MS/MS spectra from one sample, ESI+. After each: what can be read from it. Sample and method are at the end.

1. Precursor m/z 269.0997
269.1000 999 C11H18NaO6+ precursor
251.0905 185 C11H16NaO5+
233.1171 184
251.1277 181
99.0445 143 C5H7O2+
205.0861 126
169.0474 125 C6H10NaO4+
163.0752 121 C10H11O2+
223.0962 116
135.0806 106 C9H11O+
177.0909 105 C11H13O2+
109.0651 99 C7H9O+
95.0496 98 C6H7O+
181.0474 97 C7H10NaO4+
Identity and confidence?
Ion formula probably C11H18NaO6+. Another ion of the same compound would help confirm this. Retention 3.7 min.

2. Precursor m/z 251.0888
251.0894 999 C11H16NaO5+ precursor
128.0789 107
174.0845 75
233.1168 64
127.0756 59 C7H11O2+
156.0737 47
109.0652 42 C7H9O+
193.0846 41 C9H14NaO3+
205.0860 41
191.1068 41
233.0439 36
191.0699 35 C11H11O3+
135.0806 35 C9H11O+
233.0804 34
Annotation?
Ion formula probably C11H16NaO5+. Retention 3.7 min.

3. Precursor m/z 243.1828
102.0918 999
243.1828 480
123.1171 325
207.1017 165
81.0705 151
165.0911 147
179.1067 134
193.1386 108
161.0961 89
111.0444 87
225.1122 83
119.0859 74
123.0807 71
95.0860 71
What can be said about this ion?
Small ions: 123.1171 C9H15+, 119.0859 C9H11+, 102.0918 C5H12NO+, 95.0860 C7H11+, 81.0705 C6H9+. Retention 3.8 min.

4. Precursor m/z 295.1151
295.1156 999 C13H20NaO6+ precursor
277.1056 109 C13H18NaO5+
237.1097 49 C11H18NaO4+
207.0993 40 C10H16NaO3+
249.1109 40 C12H18NaO4+
99.0445 32 C5H7O2+
233.1153 29 C12H18NaO3+
231.1015 29
95.0496 28 C6H7O+
235.0948 25 C11H16NaO4+
251.0894 24 C11H16NaO5+
111.0446 22 C6H7O2+
179.0686 21 C8H12NaO3+
109.0653 21 C7H9O+
Best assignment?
C13H20NaO6+; most likely C13H20O6 as [M+Na]+. No structure assigned. Retention 3.8 min.

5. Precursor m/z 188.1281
170.1176 999 C9H16NO2+
125.0963 607 C8H13O+
107.0859 508 C8H11+
153.0910 488 C9H13O2+
97.1017 317 C7H13+
135.0805 314 C9H11O+
142.1227 232 C8H16NO+
83.0861 223 C6H11+
111.0808 197 C7H11O+
171.1015 186 C9H15O3+
124.1123 171 C8H14N+
79.0549 159 C6H7+
152.1069 153 C9H14NO+
93.0704 104 C7H9+
Which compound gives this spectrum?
[M+H]+ of C9H17NO3; best candidate, uncertain: 9-amino-9-oxononanoic acid, NC(=O)CCCCCCCC(=O)O. Class: Fatty Acyls. Retention 3.8 min.
Candidates for C9H17NO3 [M+H]+, with the chance of each: 9-amino-9-oxononanoic acid, NC(=O)CCCCCCCC(=O)O 0.53 | 8-amino-7-oxononanoic acid, CC(N)C(=O)CCCCCC(=O)O 0.07 | 8-amino-2-methyl-8-oxooctanoic acid, CC(CCCCCC(N)=O)C(=O)O 0.05 | other 0.35

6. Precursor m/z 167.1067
84.9603 999
109.0651 702 C7H9O+
107.0859 320 C8H11+
102.9707 251
149.0962 177 C10H13O+
167.1067 174 C10H15O2+ precursor
121.1014 165
93.0704 139 C7H9+
120.9811 128
121.0651 127 C8H9O+
81.0705 103 C6H9+
125.0963 98 C8H13O+
79.0549 97 C6H7+
95.0497 79 C6H7O+
Best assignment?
C10H15O2+; most likely C10H14O2 as [M+H]+. No structure assigned. Retention 3.9 min.

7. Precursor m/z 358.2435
103.0758 999 C5H11O2+
89.0603 719 C4H9O2+
133.0861 519 C6H13O3+
147.1017 358 C7H15O3+
341.2173 328 C15H33O8+
177.1123 145 C8H17O4+
144.1019 107
87.0448 76 C4H7O2+
323.1130 41
99.0447 39
158.1175 33
305.1025 32
123.1171 28
253.1653 27
What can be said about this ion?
Likely COCCOCCOCCOCCOCCOCCOCCO (C15H32O8, [M+NH4]+). Class: Organooxygen compounds. Retention 3.9 min.
Candidates for C15H32O8 [M+NH4]+, with the chance of each: COCCOCCOCCOCCOCCOCCOCCO 0.74 | other 0.26

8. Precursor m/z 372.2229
89.0603 999 C4H9O2+
133.0861 772 C6H13O3+
327.2013 340 C14H31O8+
117.0550 213 C5H9O3+
177.1122 154 C8H17O4+
355.1960 87
87.0447 85 C4H7O2+
239.1486 56 C10H23O6+
205.1069 44
283.1746 42
161.0809 32
131.0705 31
221.1374 27
103.0757 24
What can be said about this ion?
[M+NH4]+ of C15H30O9; best candidate, uncertain: COC(=O)COCCOCCOCCOCCOCCOCCO. Class: Carboxylic acids and derivatives. Retention 4.0 min.
Candidates for C15H30O9 [M+NH4]+, with the chance of each: COC(=O)COCCOCCOCCOCCOCCOCCO 0.68 | O=C(O)CCOCCOCCOCCOCCOCCOCCO 0.05 | other 0.27

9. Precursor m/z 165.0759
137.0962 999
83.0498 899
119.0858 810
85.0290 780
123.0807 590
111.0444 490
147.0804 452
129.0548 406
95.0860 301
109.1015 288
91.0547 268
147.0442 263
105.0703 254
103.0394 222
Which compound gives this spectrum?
C6H13O5+; most likely C6H12O5 as [M+H]+. No structure assigned. Retention 4.0 min.

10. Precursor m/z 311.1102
311.1104 999 C13H20NaO7+ precursor
293.1007 110 C13H18NaO6+
293.1372 87
251.0902 60 C11H16NaO5+
265.1064 48 C12H18NaO5+
193.0836 44 C9H14NaO3+
249.1105 41 C12H18NaO4+
179.0687 40 C8H12NaO3+
99.0446 40 C5H7O2+
207.0996 39 C10H16NaO3+
95.0497 39 C6H7O+
109.0653 39 C7H9O+
181.0845 36 C8H14NaO3+
279.0848 36 C12H16NaO6+
Annotation?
Ion formula probably C13H20NaO7+. Retention 4.0 min.

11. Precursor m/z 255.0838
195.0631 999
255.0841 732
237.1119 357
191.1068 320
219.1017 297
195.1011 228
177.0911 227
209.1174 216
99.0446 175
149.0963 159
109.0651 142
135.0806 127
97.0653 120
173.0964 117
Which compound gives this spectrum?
The ion is C10H16NaO6+. Retention 4.0 min.

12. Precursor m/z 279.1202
279.1209 999 C13H20NaO5+ precursor
219.0570 105
149.0234 45 C8H5O3+
261.1116 38
233.1168 23
97.0652 23 C6H9O+
99.0446 23 C5H7O2+
219.1016 22 C13H15O3+
109.0650 20 C7H9O+
221.0779 19
95.0861 18 C7H11+
95.0500 17 C6H7O+
111.0445 17 C6H7O2+
177.0902 16
Best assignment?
Ion formula probably C13H20NaO5+. Retention 4.1 min.

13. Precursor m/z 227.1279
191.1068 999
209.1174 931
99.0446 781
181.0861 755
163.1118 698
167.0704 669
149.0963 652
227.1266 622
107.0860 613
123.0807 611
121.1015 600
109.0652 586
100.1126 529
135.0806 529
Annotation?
Losses from the precursor: H2O to 209.1174, 2 H2O to 191.1068, C2H6O to 181.0861, CH2O2 + H2O to 163.1118. Small ions: 163.1118 C11H15O+, 149.0963 C10H13O+, 135.0806 C9H11O+, 109.0652 C7H9O+, 107.0860 C8H11+, 99.0446 C5H7O2+. Retention 4.2 min.

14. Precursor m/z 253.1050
253.1052 999 C11H18NaO5+ precursor
235.0957 190 C11H16NaO4+
207.1015 159
235.1325 123
193.0859 107 C11H13O3+
189.0912 104
165.0910 101 C10H13O2+
161.0961 95 C11H13O+
109.0652 90 C7H9O+
99.0445 89 C5H7O2+
147.0805 88 C10H11O+
175.1118 84
119.0857 79 C9H11+
217.1221 76
What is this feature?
Ion formula probably C11H18NaO5+. Retention 4.2 min.

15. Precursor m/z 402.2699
103.0758 999 C5H11O2+
89.0603 805 C4H9O2+
133.0861 576 C6H13O3+
147.1016 340 C7H15O3+
385.2434 281 C17H37O9+
177.1122 138 C8H17O4+
87.0447 66 C4H7O2+
349.1278 50
99.0449 50 C5H7O2+
216.1233 36
113.0601 32
153.0547 31
109.0653 30
155.0703 29
What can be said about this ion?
Likely COCCOCCOCCOCCOCCOCCOCCOCCO (C17H36O9, [M+NH4]+). Retention 4.2 min.
Candidates for C17H36O9 [M+NH4]+, with the chance of each: COCCOCCOCCOCCOCCOCCOCCOCCO 0.75 | other 0.25

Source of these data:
Organism listed for the study: Lingulodinium
Instrument: Q Exactive
Method: positive mode
Setting: coastal pier, red tide bloom
Material: sea spray aerosol (PPL extracted)
Study: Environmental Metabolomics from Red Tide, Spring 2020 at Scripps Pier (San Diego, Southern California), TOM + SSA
